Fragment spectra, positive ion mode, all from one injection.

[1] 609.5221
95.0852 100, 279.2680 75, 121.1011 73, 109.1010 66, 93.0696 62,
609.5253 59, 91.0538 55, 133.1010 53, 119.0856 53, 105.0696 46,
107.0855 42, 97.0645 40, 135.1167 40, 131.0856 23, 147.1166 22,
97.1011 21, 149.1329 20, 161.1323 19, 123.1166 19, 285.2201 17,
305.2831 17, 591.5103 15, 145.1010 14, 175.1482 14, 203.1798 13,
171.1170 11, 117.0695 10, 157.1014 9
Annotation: Formula candidates: C41H69O3+ 0.89. The first would be C41H68O3 as [M+H]+. If C41H69O3+: fragment formulas: 591.5103 C41H67O2+, 305.2831 C21H37O+, 285.2201 C20H29O+, 279.2680 C19H35O+, 203.1798 C15H23+, 175.1482 C13H19+, 171.1170 C13H15+, 161.1323 C12H17+, 157.1014 C12H13+, 149.1329 C11H17+, 147.1166 C11H15+, 145.1010 C11H13+, 135.1167 C10H15+, 133.1010 C10H13+, 131.0856 C10H11+, 123.1166 C9H15+, 121.1011 C9H13+, 119.0856 C9H11+, 117.0695 C9H9+, 109.1010 C8H13+, 107.0855 C8H11+, 105.0696 C8H9+, 97.1011 C7H13+, 97.0645 C6H9O+, 95.0852 C7H11+, 93.0696 C7H9+, 91.0538 C7H7+. Losses from the precursor: H2O to 591.5103. Elutes at 3339 s.

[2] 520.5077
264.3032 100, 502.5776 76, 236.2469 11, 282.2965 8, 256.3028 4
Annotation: The ion is C34H66NO2+. This scan alone may not settle the call. Much of the strong signal is not assigned to this ion. Elutes at 3348 s.

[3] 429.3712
165.0914 100 "C10H13O2+", 401.4752 27, 205.1464 20, 163.1322 20, 219.1773 12,
175.1113 8 "C12H15O+", 191.1275 7, 233.1906 6 "C16H25O+", 149.1668 5, 345.3572 5,
289.2736 5, 201.1672 4, 331.3531 4, 359.3887 4, 177.1731 4,
317.3853 4, 215.2121 3, 179.1744 3, 275.2776 3, 247.2415 3,
137.0994 3, 189.2136 3
Annotation: Ion formula probably C29H49O2+. Elutes at 3362 s.

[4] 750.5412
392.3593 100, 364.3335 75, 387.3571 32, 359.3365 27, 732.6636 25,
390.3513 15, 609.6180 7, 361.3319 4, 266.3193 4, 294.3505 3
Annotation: The ion is C43H77NO7P+. This scan alone may not settle the call. Elutes at 3399 s.

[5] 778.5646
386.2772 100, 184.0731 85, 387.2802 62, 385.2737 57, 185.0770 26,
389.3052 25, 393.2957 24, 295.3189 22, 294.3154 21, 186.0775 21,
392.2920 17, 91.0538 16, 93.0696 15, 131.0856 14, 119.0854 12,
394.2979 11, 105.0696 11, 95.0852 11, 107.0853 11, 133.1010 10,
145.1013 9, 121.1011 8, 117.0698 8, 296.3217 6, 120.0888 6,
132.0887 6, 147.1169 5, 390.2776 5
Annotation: Small ions: 147.1169 C11H15+, 145.1013 C11H13+, 133.1010 C10H13+, 131.0856 C10H11+, 121.1011 C9H13+, 119.0854 C9H11+, 117.0698 C9H9+, 107.0853 C8H11+, 105.0696 C8H9+, 95.0852 C7H11+, 93.0696 C7H9+, 91.0538 C7H7+. Elutes at 3456 s.

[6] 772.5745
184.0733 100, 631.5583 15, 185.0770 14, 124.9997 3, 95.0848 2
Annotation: Ion formula probably C43H81NO8P+. The selected precursor is its M+2 isotope peak. Elutes at 3469 s.

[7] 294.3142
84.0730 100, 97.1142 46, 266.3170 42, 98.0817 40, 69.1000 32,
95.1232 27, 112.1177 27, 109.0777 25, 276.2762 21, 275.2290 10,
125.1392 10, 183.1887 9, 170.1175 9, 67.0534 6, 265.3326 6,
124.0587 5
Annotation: Small ions: 67.0534 C5H7+. Elutes at 3501 s.

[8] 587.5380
307.2996 100 "C21H39O+", 95.0853 56 "C7H11+", 121.1012 39 "C9H13+", 109.1010 36 "C8H13+", 93.0696 29 "C7H9+",
135.1170 27 "C10H15+", 97.0646 26 "C6H9O+", 107.0855 23 "C8H11+", 97.1010 19 "C7H13+", 264.2684 17,
569.5329 16, 123.1169 14 "C9H15+", 587.5395 14 "precursor", 149.1322 13 "C11H17+", 133.1014 8 "C10H13+",
265.2717 8, 111.1167 7 "C8H15+", 91.0536 7 "C7H7+", 137.1326 7 "C10H17+", 119.0858 5 "C9H11+",
161.1321 5 "C12H17+", 163.1479 5 "C12H19+", 513.5023 4 "C36H65O+ loss of C3H6O2", 111.0804 4 "C7H11O+", 105.0695 4 "C8H9+",
147.1162 4, 263.2383 3, 175.1490 3
Annotation: Ion formula probably C39H71O3+. Elutes at 3522 s.

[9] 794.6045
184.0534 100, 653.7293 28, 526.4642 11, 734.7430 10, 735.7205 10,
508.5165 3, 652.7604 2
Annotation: Ion formula probably C46H85NO7P+. Elutes at 3549 s.

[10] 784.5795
184.0733 100, 601.5171 23, 146.9819 22 "C2H5NaO4P+", 725.5086 18 "C39H75NaO8P+ loss of C3H9N", 784.5839 15 "precursor",
579.5349 12, 185.0772 2
Annotation: Ion formula probably C42H84NNaO8P+. Class: Glycerophospholipids. Elutes at 3554 s.

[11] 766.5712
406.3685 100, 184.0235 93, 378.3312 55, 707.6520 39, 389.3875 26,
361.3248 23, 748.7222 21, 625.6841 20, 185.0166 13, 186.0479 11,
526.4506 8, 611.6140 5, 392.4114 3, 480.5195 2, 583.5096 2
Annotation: Ion formula probably C44H81NO7P+. This scan alone may not settle the call. Elutes at 3556 s.

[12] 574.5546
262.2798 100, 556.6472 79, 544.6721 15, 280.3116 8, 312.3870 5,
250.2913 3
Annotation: The ion is C38H72NO2+. This scan alone may not settle the call. Much of the strong signal is not assigned to this ion. Elutes at 3557 s.

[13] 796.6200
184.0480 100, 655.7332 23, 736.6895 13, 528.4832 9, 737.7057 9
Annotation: Ion formula probably C46H87NO7P+. Elutes at 3680 s.

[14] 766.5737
406.3567 100, 184.0297 39, 611.6483 23, 625.6505 16, 707.6323 15,
361.3298 9 "C21H45O4+", 526.4277 4 "C34H56NO3+", 294.3249 4, 406.9932 3
Annotation: Likely the lipid PC 36:3 (C44H82NO8P, [M+H-H2O]+). Elutes at 3715 s.

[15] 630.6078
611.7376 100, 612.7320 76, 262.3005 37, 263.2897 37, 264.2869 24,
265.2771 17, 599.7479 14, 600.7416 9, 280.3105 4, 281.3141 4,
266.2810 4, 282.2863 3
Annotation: Ion formula probably C42H78NO2+. The selected precursor is its M+2 isotope peak. Elutes at 3724 s.

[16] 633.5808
633.5815 100 "precursor", 95.0852 43 "C7H11+", 109.1010 31 "C8H13+", 97.1009 22 "C7H13+", 264.2685 20,
135.1167 19 "C10H15+", 121.1011 18 "C9H13+", 265.2552 17, 123.1167 15 "C9H15+", 111.1166 14 "C8H15+",
149.1324 9 "C11H17+", 247.2420 7 "C18H31+", 137.1324 7 "C10H17+", 107.0853 6 "C8H11+", 93.0696 6 "C7H9+",
151.1481 5 "C11H19+", 293.2837 4 "C20H37O+", 282.2791 4, 295.2993 4 "C20H39O+", 163.1480 4 "C12H19+",
165.1638 3 "C12H21+", 125.1323 3 "C9H17+", 283.2820 3, 153.1273 3 "C10H17O+", 275.2727 2 "C20H35+",
252.2684 2, 179.1790 2 "C13H23+", 177.1636 2 "C13H21+"
Annotation: Ion formula probably C41H77O4+. Elutes at 3729 s.

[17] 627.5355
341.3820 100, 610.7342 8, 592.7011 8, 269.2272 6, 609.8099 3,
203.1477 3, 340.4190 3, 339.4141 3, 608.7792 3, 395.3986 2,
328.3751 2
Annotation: The ion is C41H71O4+. This scan alone may not settle the call. Elutes at 3737 s.

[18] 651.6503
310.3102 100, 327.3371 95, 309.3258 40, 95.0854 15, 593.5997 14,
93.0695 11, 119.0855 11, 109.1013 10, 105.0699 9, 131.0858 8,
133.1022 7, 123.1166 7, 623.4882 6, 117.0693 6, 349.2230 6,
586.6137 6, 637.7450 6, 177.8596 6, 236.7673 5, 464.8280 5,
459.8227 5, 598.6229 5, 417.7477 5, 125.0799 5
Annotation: Small ions: 131.0858 C10H11+, 123.1166 C9H15+, 119.0855 C9H11+, 117.0693 C9H9+, 109.1013 C8H13+, 105.0699 C8H9+, 95.0854 C7H11+, 93.0695 C7H9+. Elutes at 3759 s.

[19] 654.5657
381.3000 100 "C23H41O4+", 95.0853 60 "C7H11+", 383.3156 58 "C23H43O4+", 355.2846 41 "C21H39O4+", 109.1010 40 "C8H13+",
549.4875 38 "C35H65O4+", 121.1012 36 "C9H13+", 135.1169 36 "C10H15+", 97.1010 27 "C7H13+", 123.1167 27 "C9H15+",
237.2213 24 "C16H29O+", 409.3316 21 "C25H45O4+", 149.1326 17 "C11H17+", 239.2368 16 "C16H31O+", 265.2526 16 "C18H33O+",
137.1325 15 "C10H17+", 111.1168 14 "C8H15+", 219.2107 12 "C16H27+", 93.0696 10 "C7H9+", 107.0855 10 "C8H11+",
151.1481 7 "C11H19+", 247.2421 7 "C18H31+", 163.1482 6 "C12H19+", 153.1275 5 "C10H17O+", 211.2060 5 "C14H27O+",
145.0860 5 "C7H13O3+", 577.5194 4 "C37H69O4+ loss of C2H7NO2", 313.2729 4
Annotation: Ion formula probably C39H76NO6+. Elutes at 3783 s.

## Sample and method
Organism or sample type: Papio anubis
Instrument: LTQ Orbitrap Velos (Thermo Scientific)
Study design: Study of how moderate maternal nutrient restriction causing intrauterine growth restriction affects fetal baboon cardiac tissue. Lipidomics of fetal heart tissue was done, with fetuses from control-fed or 70% diet-restricted mothers.
Material: fetal cardiac tissue
Title: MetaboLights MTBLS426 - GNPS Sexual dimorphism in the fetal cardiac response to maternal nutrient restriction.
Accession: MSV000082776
